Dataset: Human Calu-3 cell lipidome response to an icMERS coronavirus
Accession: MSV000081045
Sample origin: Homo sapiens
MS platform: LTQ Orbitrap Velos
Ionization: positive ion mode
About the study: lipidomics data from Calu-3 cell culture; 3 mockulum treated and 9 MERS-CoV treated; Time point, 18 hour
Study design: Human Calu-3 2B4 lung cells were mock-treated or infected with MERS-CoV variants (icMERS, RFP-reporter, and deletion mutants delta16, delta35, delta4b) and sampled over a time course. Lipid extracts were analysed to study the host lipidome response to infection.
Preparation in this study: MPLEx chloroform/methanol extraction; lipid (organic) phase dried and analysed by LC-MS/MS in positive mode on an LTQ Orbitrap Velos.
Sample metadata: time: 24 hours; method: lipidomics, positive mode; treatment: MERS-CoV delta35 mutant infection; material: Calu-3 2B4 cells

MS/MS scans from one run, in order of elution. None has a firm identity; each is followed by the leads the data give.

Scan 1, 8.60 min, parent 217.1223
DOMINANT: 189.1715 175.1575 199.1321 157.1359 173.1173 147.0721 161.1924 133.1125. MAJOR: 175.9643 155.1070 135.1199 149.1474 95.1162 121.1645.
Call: Ion formula C14H17O2+; adduct and structure open. This scan alone may not settle the call. Much of the strong signal is not assigned to this ion.

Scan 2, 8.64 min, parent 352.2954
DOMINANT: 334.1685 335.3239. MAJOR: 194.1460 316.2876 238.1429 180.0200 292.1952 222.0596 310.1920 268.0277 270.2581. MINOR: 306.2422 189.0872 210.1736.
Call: Ion formula probably C20H38N3O2+. This scan alone may not settle the call. Much of the strong signal is not assigned to this ion.

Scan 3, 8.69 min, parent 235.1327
DOMINANT: 235.1331 [precursor]. MAJOR: 217.1228 [C14H17O2+ loss of H2O] 217.1956 189.1278 [C13H17O+ loss of CH2O2] 179.0706 [C10H11O3+ loss of C4H8]. MINOR: 128.9538 193.0210 149.0599 [C9H9O2+ loss of C5H10O] 109.1013 [C8H13+ loss of C6H6O3] 95.0854 [C7H11+ loss of C7H8O3] 113.0597 [C6H9O2+ loss of C8H10O] 137.1327 [C10H17+ loss of C4H2O3] 123.1170 [C9H15+ loss of C5H4O3] 121.1014 [C9H13+ loss of C5H6O3].
Call: Ion C14H19O3+, likely [M+H]+ of C14H18O3; structure open.

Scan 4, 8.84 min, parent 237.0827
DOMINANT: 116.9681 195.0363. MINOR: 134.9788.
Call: Reads as calcium adduct ion (CaC8H21O3S+).

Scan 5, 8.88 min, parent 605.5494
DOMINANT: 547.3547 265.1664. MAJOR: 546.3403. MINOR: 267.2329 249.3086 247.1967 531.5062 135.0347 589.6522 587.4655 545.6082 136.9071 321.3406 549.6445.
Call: Ion formula C39H73O4+; adduct and structure open. This scan alone may not settle the call. Much of the strong signal is not assigned to this ion.

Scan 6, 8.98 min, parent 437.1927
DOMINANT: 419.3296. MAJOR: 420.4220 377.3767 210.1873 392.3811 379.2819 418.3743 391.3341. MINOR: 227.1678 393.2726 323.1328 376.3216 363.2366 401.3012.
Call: Ion formula probably C24H30NaO6+. This scan alone may not settle the call.

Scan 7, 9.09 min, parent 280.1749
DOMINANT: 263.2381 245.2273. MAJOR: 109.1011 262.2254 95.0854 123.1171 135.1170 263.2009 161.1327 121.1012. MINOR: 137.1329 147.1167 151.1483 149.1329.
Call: By mass alone: 161.1327 C12H17+, 151.1483 C11H19+, 149.1329 C11H17+, 137.1329 C10H17+, 135.1170 C10H15+, 123.1171 C9H15+, 121.1012 C9H13+, 109.1011 C8H13+. No formula scored well. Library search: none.

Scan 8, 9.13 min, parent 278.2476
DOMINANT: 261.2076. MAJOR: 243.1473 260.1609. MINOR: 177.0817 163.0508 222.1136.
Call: Ion formula C18H32NO+; adduct and structure open. This scan alone may not settle the call.

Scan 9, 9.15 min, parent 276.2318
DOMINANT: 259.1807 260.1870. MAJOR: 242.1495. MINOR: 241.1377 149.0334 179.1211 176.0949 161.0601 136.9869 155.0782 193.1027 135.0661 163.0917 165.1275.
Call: Ion formula C18H30NO+; adduct and structure open. This scan alone may not settle the call. Much of the strong signal is not assigned to this ion.

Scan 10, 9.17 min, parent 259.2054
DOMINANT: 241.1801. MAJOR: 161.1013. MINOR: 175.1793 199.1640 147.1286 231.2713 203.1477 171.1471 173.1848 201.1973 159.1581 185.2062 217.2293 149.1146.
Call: Ion formula C18H27O+; adduct and structure open. This scan alone may not settle the call. Much of the strong signal is not assigned to this ion.

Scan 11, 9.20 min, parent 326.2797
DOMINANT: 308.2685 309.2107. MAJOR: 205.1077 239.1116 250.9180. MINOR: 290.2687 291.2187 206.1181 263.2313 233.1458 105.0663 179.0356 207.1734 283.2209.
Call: Ion formula probably C18H36N3O2+. Much of the strong signal is not assigned to this ion.

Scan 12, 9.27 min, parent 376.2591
DOMINANT: 293.2481 [C19H33O2+ loss of C2HN3O] 358.2974 302.2587 [C19H32N3+ loss of C2H2O3]. MAJOR: 359.3922 294.2293 321.2046 [C17H27N3O3+•]. MINOR: 209.1899 [C14H25O+ loss of C7H9N3O2] 303.2597 292.3258 320.2950 257.2053 341.3161 319.3738.
Call: Ion formula probably C21H34N3O3+. This ion alone may not settle the call.

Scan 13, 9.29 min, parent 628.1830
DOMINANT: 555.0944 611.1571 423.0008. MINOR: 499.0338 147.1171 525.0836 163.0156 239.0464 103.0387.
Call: Neutral losses: NH3 to 611.1571. By mass alone: 147.1171 C11H15+. Ranked ion formulas (unconfirmed): C34H31ClN3O7+, score 0.15; C28H37BrF2N3O6+, score 0.14. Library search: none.

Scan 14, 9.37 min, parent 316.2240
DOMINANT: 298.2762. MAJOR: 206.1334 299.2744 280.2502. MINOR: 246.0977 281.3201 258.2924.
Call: Ion formula C18H31NNaO2+; adduct and structure open. This ion alone may not settle the call. Much of the strong signal is not assigned to this ion.

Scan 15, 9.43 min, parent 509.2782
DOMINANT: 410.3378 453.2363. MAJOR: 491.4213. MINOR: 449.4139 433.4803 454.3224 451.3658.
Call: Ion formula C29H43NaO4P+; adduct and structure open. This ion alone may not settle the call.

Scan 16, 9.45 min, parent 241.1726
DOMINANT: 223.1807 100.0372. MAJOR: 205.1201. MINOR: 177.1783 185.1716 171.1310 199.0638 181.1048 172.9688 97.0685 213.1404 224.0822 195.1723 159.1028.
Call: Ion formula C13H25N2S+; adduct and structure open. This scan alone may not settle the call. Much of the strong signal is not assigned to this ion.

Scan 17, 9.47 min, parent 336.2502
DOMINANT: 318.2395 [C18H33NNaO2+ loss of H2O]. MAJOR: 319.2538 300.2642 194.1321 208.1706 [C13H22NO+ loss of C5H13NaO2] 252.1957 [C15H26NO2+ loss of C3H9NaO]. MINOR: 278.2895 276.3329 279.2539 180.1315 169.1993 230.0777 290.2531 266.1542.
Call: Ion formula probably C18H35NNaO3+. This ion alone may not settle the call.

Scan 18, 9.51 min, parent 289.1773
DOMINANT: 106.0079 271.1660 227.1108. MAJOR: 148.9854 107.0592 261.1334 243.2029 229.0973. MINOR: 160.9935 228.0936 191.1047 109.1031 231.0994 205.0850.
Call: Ion formula probably C16H26NaO3+. This ion alone may not settle the call. Much of the strong signal is not assigned to this ion.

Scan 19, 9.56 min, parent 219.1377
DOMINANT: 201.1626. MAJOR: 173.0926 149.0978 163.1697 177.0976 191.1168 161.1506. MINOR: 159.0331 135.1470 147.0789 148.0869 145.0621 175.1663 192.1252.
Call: Ion formula C14H19O2+; adduct and structure open. This scan alone may not settle the call. Much of the strong signal is not assigned to this ion.

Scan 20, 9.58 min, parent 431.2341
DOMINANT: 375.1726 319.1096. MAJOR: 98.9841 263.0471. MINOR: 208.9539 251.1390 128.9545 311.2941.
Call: Neutral losses: C4H8 to 375.1726. Ranked ion formulas (unconfirmed): C25H36O4P+, score 0.21. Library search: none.

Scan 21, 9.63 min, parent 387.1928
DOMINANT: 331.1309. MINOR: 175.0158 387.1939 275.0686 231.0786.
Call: Neutral losses: C4H8 to 331.1309. Ranked ion formulas (unconfirmed): C19H32O6P+, score 0.21. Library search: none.

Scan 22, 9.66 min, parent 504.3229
DOMINANT: 375.1727 [C21H28O4P+ loss of C8H19N] 431.2349 [C25H36O4P+ loss of C4H11N]. MAJOR: 487.2982 [C29H44O4P+ loss of NH3]. MINOR: 319.1097 [C17H20O4P+ loss of C12H27N].
Call: Ion formula probably C29H47NO4P+.
Ranked candidates for C29H43O4P [M+NH4]+: 0.47 CC(C)(C)c1cc2c(c(C(C)(C)C)c1)OP(=O)(O)Oc1c(cc(C(C)(C)C)cc1C(C)(C)C)C2; 0.53 none of these

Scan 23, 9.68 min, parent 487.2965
DOMINANT: 375.1728 [C21H28O4P+ loss of C8H16]. MAJOR: 319.1098 [C17H20O4P+ loss of C12H24]. MINOR: 431.2350 [C25H36O4P+ loss of C4H8].
Call: Tentatively CC(C)(C)c1cc2c(c(C(C)(C)C)c1)OP(=O)(O)Oc1c(cc(C(C)(C)C)cc1C(C)(C)C)C2 (C29H43O4P, [M+H]+).
Ranked candidates for C29H43O4P [M+H]+: 0.54 CC(C)(C)c1cc2c(c(C(C)(C)C)c1)OP(=O)(O)Oc1c(cc(C(C)(C)C)cc1C(C)(C)C)C2; 0.04 CC(C)(C)c1ccc2c(C(C)(C)C)c1Cc1c(C(C)(C)C)ccc(c1C(C)(C)C)OP(=O)(O)O2; 0.04 COP1(=O)Oc2c(cc(C(C)(C)C)cc2C(C)(C)C)-c2cc(C(C)(C)C)cc(C(C)(C)C)c2O1; 0.04 CC(C)(C)c1cc2c(c(C(C)(C)C)c1)Cc1c(cc(C(C)(C)C)cc1C(C)(C)C)OP(=O)(O)O2; 0.34 none of these

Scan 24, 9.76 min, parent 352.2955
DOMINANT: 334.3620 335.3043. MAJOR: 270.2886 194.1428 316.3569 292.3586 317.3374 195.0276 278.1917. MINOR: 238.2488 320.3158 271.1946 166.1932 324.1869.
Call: Ion formula probably C20H38N3O2+. This scan alone may not settle the call. Much of the strong signal is not assigned to this ion.

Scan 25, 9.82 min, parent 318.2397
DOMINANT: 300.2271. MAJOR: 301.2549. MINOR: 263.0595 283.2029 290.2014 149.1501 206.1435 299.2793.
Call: Ion formula C18H33NNaO2+; adduct and structure open. This ion alone may not settle the call.

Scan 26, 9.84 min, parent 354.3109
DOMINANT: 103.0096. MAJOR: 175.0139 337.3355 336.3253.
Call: Reads as siloxane background ion. This scan alone may not settle the call.

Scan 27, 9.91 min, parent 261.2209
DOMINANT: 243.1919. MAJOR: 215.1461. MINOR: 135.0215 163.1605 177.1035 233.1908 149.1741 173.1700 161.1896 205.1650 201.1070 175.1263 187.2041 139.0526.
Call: Ion formula C18H29O+; adduct and structure open. This scan alone may not settle the call. Much of the strong signal is not assigned to this ion.

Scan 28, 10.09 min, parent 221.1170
DOMINANT: 221.1167 [precursor]. MAJOR: 193.1227 [C12H17O2+ loss of CO] 165.0549 [C9H9O3+ loss of C4H8]. MINOR: 193.1018 137.0600 [C8H9O2+ loss of C5H8O] 143.0495 [C10H7O+ loss of C3H10O2] 115.0543 [C9H7+ loss of C4H10O3] 105.0335 [C7H5O+ loss of C6H12O2] 203.0860. TRACE: 151.1121 [C10H15O+ loss of C3H2O2] 175.1122 [C12H15O+ loss of CH2O2] 125.0599 [C7H9O2+ loss of C6H8O] 178.0780 133.1014 [C10H13+ loss of C3H4O3].
Call: Ion C13H17O3+, likely [M+H]+ of C13H16O3; structure open.
Ranked candidates for C13H16O3 [M+H]+: 0.28 8-methoxy-2,2-dimethyl-3,4-dihydrochromene-6-carbaldehyde, COc1cc(C=O)cc2c1OC(C)(C)CC2; 0.72 none of these

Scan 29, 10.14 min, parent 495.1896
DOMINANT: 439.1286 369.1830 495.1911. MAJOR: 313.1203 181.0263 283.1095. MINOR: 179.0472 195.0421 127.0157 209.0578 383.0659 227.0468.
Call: Neutral losses: C4H8 to 439.1286. Ranked ion formulas (unconfirmed): C21H37O9P2+, score 0.82. If right, neutral C21H36O9P2, [M+H]+. Assuming C21H37O9P2+: main product ions: 439.1286 C17H29O9P2+, 383.0659 C13H21O9P2+, 369.1830 C19H30O5P+, 313.1203 C15H22O5P+, 283.1095 C14H20O4P+, 227.0468 C10H12O4P+, 209.0578 C7H14O5P+, 195.0421 C6H12O5P+, 181.0263 C5H10O5P+, 179.0472 C6H12O4P+, 127.0157 C2H8O4P+. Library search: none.
